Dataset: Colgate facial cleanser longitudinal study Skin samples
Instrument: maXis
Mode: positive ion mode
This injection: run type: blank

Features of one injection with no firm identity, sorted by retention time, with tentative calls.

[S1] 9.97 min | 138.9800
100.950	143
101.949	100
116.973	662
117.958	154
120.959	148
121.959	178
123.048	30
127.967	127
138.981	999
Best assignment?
Reads as inorganic or metal-containing ion. This scan alone may not settle the call. Confidence 0.51.

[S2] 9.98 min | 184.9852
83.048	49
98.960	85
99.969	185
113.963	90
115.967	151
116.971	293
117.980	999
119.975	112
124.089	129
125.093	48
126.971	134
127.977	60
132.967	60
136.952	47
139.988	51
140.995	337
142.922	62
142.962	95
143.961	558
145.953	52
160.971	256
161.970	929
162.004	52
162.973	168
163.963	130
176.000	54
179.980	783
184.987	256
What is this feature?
Reads as inorganic or metal-containing ion. Confidence 0.80.

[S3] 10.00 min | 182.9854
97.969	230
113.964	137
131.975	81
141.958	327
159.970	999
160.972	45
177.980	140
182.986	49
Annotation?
Reads as inorganic or metal-containing ion. Confidence 0.80.

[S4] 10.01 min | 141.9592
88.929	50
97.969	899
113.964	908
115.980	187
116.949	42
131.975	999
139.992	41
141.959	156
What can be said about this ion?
Reads as inorganic or metal-containing ion. Confidence 0.80.
